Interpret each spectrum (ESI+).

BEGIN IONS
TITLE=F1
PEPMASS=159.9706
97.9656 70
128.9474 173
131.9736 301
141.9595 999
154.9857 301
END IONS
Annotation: Likely inorganic or metal-containing ion. Estimated probability 0.80. RT 65 s.

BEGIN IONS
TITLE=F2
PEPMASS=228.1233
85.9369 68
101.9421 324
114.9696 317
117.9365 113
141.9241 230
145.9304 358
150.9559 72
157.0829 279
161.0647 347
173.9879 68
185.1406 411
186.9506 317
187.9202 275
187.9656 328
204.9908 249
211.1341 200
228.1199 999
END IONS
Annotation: The ion is C9H19NNaO4+. This ion alone may not settle the call. Much of the strong signal is not assigned to this ion. RT 86 s.

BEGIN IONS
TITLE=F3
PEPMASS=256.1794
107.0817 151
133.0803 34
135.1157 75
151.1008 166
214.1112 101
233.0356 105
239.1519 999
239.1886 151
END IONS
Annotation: Formula candidates: C16H22N3+ (39% of fragment height). Top candidate: [M+H]+ of C16H21N3. Neutral losses: NH3 to 239.1519. RT 106 s.

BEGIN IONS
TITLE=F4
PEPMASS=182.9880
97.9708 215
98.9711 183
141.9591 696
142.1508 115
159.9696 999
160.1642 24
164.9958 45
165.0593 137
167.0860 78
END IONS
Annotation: Likely inorganic or metal-containing ion. Estimated probability 0.80. RT 115 s.

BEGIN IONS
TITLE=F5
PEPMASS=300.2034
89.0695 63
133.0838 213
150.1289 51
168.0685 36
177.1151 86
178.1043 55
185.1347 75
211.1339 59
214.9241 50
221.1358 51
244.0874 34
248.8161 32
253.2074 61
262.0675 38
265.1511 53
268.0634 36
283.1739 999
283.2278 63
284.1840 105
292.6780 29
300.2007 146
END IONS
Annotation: Best ion formula, uncertain: C12H30NO7+. This ion alone may not settle the call. Estimated probability 0.57. RT 117 s.

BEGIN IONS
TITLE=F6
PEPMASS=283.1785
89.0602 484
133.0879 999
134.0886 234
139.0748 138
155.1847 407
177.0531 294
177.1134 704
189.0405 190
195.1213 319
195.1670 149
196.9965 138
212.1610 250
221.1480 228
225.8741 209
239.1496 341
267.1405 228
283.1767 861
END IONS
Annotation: The ion is C12H27O7+. This scan alone may not settle the call. RT 120 s.

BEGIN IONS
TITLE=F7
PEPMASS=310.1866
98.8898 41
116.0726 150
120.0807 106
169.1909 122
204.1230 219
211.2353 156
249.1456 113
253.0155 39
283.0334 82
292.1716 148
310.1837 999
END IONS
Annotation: The ion is C13H28NO7+. This scan alone may not settle the call. RT 124 s.

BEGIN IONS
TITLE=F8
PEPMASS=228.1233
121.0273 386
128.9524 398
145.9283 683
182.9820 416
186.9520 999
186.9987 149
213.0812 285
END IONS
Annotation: Best ion formula, uncertain: C9H19NNaO4+. This ion alone may not settle the call. RT 127 s.

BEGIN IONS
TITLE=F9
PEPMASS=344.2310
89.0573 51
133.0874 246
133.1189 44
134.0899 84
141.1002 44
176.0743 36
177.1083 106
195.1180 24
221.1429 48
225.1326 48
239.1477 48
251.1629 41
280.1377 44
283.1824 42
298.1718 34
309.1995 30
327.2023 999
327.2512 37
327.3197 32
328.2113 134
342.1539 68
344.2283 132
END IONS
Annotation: Best ion formula, uncertain: C14H34NO8+. This ion alone may not settle the call. Estimated probability 0.79. RT 134 s.

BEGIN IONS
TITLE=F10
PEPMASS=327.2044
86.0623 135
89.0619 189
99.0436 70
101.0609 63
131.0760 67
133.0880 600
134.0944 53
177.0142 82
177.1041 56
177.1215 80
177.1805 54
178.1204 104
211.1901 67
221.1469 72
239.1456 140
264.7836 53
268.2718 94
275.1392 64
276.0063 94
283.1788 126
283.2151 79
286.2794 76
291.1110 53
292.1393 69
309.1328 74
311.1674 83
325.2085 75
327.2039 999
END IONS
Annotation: Best ion formula, uncertain: C14H31O8+. This scan alone may not settle the call. Much of the strong signal is not assigned to this ion. RT 137 s.

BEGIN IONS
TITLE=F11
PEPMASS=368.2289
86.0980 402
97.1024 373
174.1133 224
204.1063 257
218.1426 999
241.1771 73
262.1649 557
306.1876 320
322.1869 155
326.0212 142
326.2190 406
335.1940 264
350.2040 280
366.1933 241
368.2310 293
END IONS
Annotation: Best ion formula, uncertain: C16H34NO8+. This ion alone may not settle the call. Estimated probability 0.82. RT 137 s.

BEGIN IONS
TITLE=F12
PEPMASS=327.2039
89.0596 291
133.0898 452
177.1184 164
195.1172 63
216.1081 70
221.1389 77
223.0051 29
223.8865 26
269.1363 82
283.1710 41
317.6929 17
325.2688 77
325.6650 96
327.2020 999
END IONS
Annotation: The ion is C14H31O8+. This scan alone may not settle the call. RT 138 s.

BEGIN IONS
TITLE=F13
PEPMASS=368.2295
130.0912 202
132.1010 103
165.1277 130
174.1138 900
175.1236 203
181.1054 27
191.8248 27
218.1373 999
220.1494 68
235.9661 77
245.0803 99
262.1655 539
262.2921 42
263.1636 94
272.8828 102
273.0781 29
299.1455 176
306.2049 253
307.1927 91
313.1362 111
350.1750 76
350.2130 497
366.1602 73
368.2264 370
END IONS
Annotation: Best ion formula, uncertain: C16H34NO8+. This ion alone may not settle the call. Estimated probability 0.77. RT 140 s.

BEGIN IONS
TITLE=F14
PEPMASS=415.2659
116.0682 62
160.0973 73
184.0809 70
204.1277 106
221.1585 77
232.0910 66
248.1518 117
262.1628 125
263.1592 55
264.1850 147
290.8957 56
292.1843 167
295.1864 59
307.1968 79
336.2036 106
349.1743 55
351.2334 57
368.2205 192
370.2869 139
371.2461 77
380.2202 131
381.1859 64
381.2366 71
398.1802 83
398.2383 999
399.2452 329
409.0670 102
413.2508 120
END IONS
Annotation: Best ion formula, uncertain: C17H39N2O9+. This ion alone may not settle the call. Estimated probability 0.87. RT 141 s.

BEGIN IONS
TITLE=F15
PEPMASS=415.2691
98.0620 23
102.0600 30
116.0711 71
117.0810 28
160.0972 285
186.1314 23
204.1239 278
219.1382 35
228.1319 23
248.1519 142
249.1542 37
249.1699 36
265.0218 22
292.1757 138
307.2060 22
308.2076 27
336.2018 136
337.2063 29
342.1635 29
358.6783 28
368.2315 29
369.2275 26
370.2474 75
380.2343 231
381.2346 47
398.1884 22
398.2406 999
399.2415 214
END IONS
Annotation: Best ion formula, uncertain: C17H39N2O9+. Estimated probability 0.54. RT 143 s.
Possible structures for C17H35NO9 [M+NH4]+ (probability): O=CNCCOCCOCCOCCOCCOCCOCCOCCO (in silico) 6% | O=CN(CCOCCOCCOCCO)CCOCCOCCOCCO (in silico) 6% | something else 88%

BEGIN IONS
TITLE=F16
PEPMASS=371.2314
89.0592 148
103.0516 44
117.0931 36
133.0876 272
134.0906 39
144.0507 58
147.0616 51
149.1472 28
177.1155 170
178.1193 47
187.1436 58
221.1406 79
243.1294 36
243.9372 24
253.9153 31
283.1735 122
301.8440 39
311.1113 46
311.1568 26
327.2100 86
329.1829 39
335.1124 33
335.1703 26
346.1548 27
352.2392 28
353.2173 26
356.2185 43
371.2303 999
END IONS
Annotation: The ion is C16H35O9+. This scan alone may not settle the call. RT 145 s.

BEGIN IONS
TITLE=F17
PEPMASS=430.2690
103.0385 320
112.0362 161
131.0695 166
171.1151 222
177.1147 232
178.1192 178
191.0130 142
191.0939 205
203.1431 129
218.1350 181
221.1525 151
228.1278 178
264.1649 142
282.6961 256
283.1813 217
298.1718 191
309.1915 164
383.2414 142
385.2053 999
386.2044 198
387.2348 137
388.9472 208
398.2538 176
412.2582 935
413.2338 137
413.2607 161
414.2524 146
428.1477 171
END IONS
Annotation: Neutral losses: H2O to 412.2582. Low-mass fragments fit 103.0385 C4H7O3+. RT 151 s.

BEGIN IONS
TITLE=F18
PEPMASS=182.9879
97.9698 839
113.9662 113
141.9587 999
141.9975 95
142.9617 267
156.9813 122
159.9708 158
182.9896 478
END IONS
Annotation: Likely inorganic or metal-containing ion. Estimated probability 0.80. RT 159 s.

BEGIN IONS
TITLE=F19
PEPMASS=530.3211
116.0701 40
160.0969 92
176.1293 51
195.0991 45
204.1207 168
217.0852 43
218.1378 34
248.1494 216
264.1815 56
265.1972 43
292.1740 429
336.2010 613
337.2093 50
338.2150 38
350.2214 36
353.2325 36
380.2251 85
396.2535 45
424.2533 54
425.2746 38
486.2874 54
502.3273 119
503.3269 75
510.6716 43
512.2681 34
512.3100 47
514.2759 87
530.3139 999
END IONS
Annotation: Formula candidates: C27H49NO7P+ (84% of fragment height); C23H48NO12+ (88% of fragment height); C29H44N3O6+ (88% of fragment height). Top candidate: [M+H]+ of C27H48NO7P. Neutral losses: CO to 502.3273. Low-mass fragments fit 116.0701 C5H10NO2+. RT 163 s.

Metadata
Sample origin: Homo sapiens
Mass spectrometer: maXis
Preparation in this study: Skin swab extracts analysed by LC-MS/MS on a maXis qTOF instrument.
Material: skin swab extract
Title: skin swabs
Tags: skin swabs, lesions
